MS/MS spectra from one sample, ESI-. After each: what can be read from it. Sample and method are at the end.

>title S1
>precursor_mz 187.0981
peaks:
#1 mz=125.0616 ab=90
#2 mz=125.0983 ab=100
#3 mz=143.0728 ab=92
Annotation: Ion C9H15O4-, likely [M-H]- of C9H16O4; structure open. Confidence 0.80. The spectrum may be mixed. Eluted at 1.7 min. Collision energy 30.
Ranked candidates for C9H16O4 [M-H]-: Azelaic acid, O=C(O)CCCCCCCC(=O)O (12%); none of these (88%)
Assigned peaks: 125.0616 C7H9O2- (loss of C2H6O2); 125.0983 C8H13O- (loss of CH2O3)

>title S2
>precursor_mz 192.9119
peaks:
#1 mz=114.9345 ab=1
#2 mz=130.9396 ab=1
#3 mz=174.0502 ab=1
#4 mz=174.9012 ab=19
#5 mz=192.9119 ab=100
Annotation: Reads as inorganic or metal-containing ion. Confidence 0.80. Eluted at 1.7 min. Collision energy 30.

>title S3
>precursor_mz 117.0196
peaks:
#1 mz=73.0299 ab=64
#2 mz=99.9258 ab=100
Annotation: Likely Succinic acid, O=C(O)CCC(=O)O (C4H6O4, [M-H]-). The spectrum may be mixed. Eluted at 1.7 min. Collision energy 30.

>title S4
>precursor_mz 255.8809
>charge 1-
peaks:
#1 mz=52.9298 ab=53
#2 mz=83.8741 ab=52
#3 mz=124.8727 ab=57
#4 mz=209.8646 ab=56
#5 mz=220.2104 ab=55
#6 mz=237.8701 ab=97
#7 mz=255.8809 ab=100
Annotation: Reads as inorganic or metal-containing ion. Confidence 0.65. The spectrum may be mixed. Eluted at 1.7 min. Collision energy 30.

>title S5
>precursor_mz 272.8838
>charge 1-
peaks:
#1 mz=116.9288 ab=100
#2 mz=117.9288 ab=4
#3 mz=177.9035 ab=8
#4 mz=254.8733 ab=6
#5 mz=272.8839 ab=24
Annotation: Reads as inorganic or metal-containing ion. Confidence 0.80. Eluted at 1.7 min. Collision energy 30.

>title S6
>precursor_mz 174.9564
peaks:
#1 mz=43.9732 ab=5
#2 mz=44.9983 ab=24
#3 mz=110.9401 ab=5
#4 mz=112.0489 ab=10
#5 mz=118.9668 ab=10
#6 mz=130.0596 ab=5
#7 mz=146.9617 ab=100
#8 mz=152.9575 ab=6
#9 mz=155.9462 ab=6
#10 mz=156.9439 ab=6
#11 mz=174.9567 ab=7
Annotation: Reads as inorganic or metal-containing ion. A better scan would help confirm this. Confidence 0.78. Eluted at 1.7 min. Collision energy 30.

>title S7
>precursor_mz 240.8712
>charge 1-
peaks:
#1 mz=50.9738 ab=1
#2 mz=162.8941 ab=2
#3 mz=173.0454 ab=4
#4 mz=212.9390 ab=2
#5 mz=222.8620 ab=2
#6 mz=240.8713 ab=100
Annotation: Reads as inorganic or metal-containing ion. Confidence 0.80. Eluted at 1.7 min. Collision energy 30.

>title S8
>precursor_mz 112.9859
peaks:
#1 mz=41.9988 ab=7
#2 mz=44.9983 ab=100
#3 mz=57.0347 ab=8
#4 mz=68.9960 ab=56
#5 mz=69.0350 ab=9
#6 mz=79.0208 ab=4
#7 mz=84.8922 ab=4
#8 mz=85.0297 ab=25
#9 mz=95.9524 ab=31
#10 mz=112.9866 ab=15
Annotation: Composition C2F3O2-; not identified further. Some main peaks are unassigned, so the spectrum may be mixed. Eluted at 1.8 min. Collision energy 30.

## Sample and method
Organism or sample type: Thermus thermophilus
Acquired on: Thermo Orbitrap Exploris 120
This injection: material: sterilized milk culture; treatment: thermophilic isolate inoculated, 55 C for 48 hours; method: negative ion mode; group: thermophile; strain: isolate AR1; chromatography: Reversed phase; ACQUITY UPLC HSS T3 (150 x 2.1mm,1.8um)
Dataset: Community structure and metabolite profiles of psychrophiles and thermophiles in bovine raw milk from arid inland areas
